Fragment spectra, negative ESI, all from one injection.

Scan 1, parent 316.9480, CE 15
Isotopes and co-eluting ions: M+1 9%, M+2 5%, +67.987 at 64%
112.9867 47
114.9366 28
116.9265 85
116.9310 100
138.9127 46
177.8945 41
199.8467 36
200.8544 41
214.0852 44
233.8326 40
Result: Reads as inorganic or metal-containing ion. A better scan would help confirm this. RT = 570 s

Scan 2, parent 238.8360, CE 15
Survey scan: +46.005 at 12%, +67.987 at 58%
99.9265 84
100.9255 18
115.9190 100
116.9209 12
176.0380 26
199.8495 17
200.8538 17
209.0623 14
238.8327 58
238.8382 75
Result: Reads as inorganic or metal-containing ion. RT = 575 s

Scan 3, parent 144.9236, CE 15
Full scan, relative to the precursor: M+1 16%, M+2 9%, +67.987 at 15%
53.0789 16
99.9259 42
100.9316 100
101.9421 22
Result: Reads as inorganic or metal-containing ion. A better scan would help confirm this. RT = 578 s

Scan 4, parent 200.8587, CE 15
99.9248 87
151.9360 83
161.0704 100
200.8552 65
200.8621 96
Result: Reads as inorganic or metal-containing ion. A better scan would help confirm this. RT = 584 s

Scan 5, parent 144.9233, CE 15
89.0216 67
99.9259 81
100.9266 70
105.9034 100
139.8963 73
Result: Reads as metal adduct ion. A better scan would help confirm this. RT = 585 s

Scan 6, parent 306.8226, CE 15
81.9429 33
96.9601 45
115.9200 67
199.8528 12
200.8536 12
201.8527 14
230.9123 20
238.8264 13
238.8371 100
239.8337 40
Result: Reads as inorganic or metal-containing ion. A better scan would help confirm this. The spectrum may be mixed. RT = 587 s

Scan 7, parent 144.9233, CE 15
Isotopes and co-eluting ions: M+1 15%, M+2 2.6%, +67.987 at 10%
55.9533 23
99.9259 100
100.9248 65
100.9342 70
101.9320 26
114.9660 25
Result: Reads as inorganic or metal-containing ion. A better scan would help confirm this. RT = 594 s

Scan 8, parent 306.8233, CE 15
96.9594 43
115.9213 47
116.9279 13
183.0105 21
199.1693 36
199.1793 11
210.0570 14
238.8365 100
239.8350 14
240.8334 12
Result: Reads as inorganic or metal-containing ion. The spectrum may be mixed. RT = 594 s

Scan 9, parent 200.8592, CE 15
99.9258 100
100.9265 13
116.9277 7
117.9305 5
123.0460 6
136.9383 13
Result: Reads as inorganic or metal-containing ion. RT = 598 s

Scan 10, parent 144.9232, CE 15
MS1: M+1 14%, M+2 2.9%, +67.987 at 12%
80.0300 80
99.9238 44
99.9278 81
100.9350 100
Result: Reads as inorganic or metal-containing ion. A better scan would help confirm this. RT = 602 s

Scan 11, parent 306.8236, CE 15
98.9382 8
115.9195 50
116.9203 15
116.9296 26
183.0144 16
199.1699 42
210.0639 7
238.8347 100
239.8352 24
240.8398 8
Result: Reads as inorganic or metal-containing ion. The spectrum may be mixed. RT = 603 s

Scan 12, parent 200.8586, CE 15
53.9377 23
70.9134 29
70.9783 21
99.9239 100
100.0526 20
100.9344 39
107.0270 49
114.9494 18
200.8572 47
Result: Reads as inorganic or metal-containing ion. A better scan would help confirm this. RT = 606 s

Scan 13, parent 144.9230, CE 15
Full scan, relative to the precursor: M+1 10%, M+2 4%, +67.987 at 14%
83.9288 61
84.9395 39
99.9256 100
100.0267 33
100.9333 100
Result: Reads as inorganic or metal-containing ion. A better scan would help confirm this. RT = 617 s

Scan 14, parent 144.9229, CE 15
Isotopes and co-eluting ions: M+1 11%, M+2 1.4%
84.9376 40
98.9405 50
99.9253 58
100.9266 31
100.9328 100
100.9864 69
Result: Reads as metal adduct ion. A better scan would help confirm this. RT = 625 s

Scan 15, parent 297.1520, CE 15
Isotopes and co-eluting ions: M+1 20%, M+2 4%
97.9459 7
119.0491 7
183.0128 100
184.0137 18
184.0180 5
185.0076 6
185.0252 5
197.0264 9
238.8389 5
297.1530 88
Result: C16H25O3S-; most likely C16H26O3S as [M-H]-. No structure assigned. A better scan would help confirm this. RT = 631 s.
Chance of each structure for C16H26O3S [M-H]-: 4-decan-5-ylbenzenesulfonic acid, CCCCCC(CCCC)c1ccc(S(=O)(=O)O)cc1, p=12% | 4-decan-3-ylbenzenesulfonic acid, CCCCCCCC(CC)c1ccc(S(=O)(=O)O)cc1, p=4% | C10-LAS, CCCCCCC(CCC)c1ccc(S(=O)(=O)O)cc1, p=3% | other, p=81%
Fragment ions: m/z 297.1530 C16H25O3S- (precursor) | m/z 197.0264 C9H9O3S- | m/z 183.0128 C8H7O3S- | m/z 119.0491 C8H7O-

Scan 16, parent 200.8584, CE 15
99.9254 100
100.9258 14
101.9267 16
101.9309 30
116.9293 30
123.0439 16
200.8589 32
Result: Reads as inorganic or metal-containing ion. RT = 635 s

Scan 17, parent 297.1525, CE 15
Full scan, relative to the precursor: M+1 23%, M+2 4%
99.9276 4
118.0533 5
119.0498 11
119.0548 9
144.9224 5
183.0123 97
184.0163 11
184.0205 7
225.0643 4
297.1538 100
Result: C16H25O3S-; most likely C16H26O3S as [M-H]-. No structure assigned. Class: Benzene and substituted derivatives. A better scan would help confirm this. RT = 639 s.
Fragment ions: m/z 297.1538 C16H25O3S- (precursor) | m/z 183.0123 C8H7O3S- | m/z 119.0548 C5H11OS- | m/z 119.0498 C8H7O-

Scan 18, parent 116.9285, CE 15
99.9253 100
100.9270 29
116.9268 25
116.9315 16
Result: Reads as inorganic or metal-containing ion. A better scan would help confirm this. RT = 646 s

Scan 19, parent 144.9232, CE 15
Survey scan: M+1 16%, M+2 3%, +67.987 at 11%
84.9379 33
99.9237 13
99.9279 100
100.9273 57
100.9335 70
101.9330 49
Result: Reads as inorganic or metal-containing ion. A better scan would help confirm this. RT = 650 s

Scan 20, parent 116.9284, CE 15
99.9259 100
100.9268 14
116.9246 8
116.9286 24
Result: Reads as inorganic or metal-containing ion. A better scan would help confirm this. RT = 654 s

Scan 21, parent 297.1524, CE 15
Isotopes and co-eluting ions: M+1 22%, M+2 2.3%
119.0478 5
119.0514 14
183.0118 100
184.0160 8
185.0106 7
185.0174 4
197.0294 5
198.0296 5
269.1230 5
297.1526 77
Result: C16H25O3S-; most likely C16H26O3S as [M-H]-. No structure assigned. Class: Benzene and substituted derivatives. A better scan would help confirm this. RT = 655 s.
Fragment ions: m/z 297.1526 C16H25O3S- (precursor) | m/z 269.1230 C14H21O3S- (loss of C2H4) | m/z 197.0294 C9H9O3S- | m/z 183.0118 C8H7O3S- | m/z 119.0514 C8H7O-

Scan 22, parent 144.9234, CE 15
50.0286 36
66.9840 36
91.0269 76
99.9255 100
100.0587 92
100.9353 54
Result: Reads as inorganic or metal-containing ion. A better scan would help confirm this. RT = 659 s

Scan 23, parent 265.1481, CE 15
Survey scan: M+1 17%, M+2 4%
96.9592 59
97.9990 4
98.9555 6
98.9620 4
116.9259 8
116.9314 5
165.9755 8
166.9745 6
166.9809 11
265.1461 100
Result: C12H25O4S-; most likely C12H26O4S as [M-H]-. No structure assigned. Class: Organic sulfuric acids and derivatives. RT = 662 s.
Chance of each structure for C12H26O4S [M-H]-: Dodecyl sulfate, CCCCCCCCCCCCOS(=O)(=O)O, p=30% | other, p=70%
Fragment ions: m/z 265.1461 C12H25O4S- (precursor) | m/z 96.9592 HO4S-

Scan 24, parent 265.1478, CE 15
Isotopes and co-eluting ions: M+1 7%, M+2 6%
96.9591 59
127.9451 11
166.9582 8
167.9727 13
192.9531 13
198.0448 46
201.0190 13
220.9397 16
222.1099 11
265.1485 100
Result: Best ion formula, uncertain: C12H25O4S-. RT = 671 s

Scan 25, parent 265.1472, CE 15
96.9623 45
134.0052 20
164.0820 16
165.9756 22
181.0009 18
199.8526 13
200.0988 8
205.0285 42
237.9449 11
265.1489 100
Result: Best ion formula, uncertain: C12H25O4S-. A better scan would help confirm this. Much of the strong signal is not assigned to this ion. The spectrum may be mixed. RT = 679 s

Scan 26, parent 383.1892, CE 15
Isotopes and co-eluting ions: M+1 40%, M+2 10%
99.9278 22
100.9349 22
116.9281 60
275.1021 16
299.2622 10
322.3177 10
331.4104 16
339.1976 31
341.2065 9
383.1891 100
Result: Losses from the precursor: CO2 to 339.1976. No formula scored well. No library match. RT = 680 s

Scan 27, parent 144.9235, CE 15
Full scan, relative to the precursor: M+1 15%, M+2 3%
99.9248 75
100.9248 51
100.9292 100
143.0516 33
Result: Reads as inorganic or metal-containing ion. A better scan would help confirm this. RT = 682 s

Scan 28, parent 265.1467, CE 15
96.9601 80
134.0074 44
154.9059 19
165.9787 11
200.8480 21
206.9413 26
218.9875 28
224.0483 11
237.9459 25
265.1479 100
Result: Best ion formula, uncertain: C12H25O4S-. A better scan would help confirm this. Much of the strong signal is not assigned to this ion. The spectrum may be mixed. RT = 687 s

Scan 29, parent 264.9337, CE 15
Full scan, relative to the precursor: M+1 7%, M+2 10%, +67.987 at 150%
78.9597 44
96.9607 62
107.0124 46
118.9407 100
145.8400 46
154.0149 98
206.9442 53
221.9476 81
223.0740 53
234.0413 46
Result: Reads as inorganic or metal-containing ion. A better scan would help confirm this. RT = 696 s

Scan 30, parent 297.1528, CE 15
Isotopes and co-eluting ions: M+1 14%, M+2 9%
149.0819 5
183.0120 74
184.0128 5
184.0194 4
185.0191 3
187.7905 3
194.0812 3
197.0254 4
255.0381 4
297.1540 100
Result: C16H25O3S-; most likely C16H26O3S as [M-H]-. No structure assigned. Class: Benzene and substituted derivatives. A better scan would help confirm this. RT = 704 s.
Fragment ions: m/z 297.1540 C16H25O3S- (precursor) | m/z 183.0120 C8H7O3S-

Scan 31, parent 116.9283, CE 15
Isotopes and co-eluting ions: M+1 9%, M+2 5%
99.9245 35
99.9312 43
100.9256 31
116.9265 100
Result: Reads as inorganic or metal-containing ion. A better scan would help confirm this. RT = 710 s

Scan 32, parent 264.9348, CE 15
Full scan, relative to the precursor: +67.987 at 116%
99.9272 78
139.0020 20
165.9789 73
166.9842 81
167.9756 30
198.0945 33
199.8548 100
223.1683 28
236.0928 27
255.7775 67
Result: Reads as inorganic or metal-containing ion. A better scan would help confirm this. RT = 718 s

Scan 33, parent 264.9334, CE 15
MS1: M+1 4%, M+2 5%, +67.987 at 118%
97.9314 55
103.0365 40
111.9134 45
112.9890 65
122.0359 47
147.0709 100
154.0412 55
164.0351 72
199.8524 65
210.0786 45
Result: Reads as inorganic or metal-containing ion. A better scan would help confirm this. RT = 727 s

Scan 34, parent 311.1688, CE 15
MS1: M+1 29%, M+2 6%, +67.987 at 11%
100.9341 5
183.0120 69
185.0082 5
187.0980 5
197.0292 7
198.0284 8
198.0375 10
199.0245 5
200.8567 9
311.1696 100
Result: C17H27O3S-; most likely C17H28O3S as [M-H]-. No structure assigned. RT = 744 s.
Chance of each structure for C17H28O3S [M-H]-: 4-undecylbenzenesulfonic acid, CCCCCCCCCCCc1ccc(S(=O)(=O)O)cc1, p=14% | 4-undecan-3-ylbenzenesulfonic acid, CCCCCCCCC(CC)c1ccc(S(=O)(=O)O)cc1, p=7% | other, p=79%
Fragment ions: m/z 311.1696 C17H27O3S- (precursor) | m/z 197.0292 C9H9O3S- | m/z 183.0120 C8H7O3S-

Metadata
MS platform: Waters SYNAPT G2-S
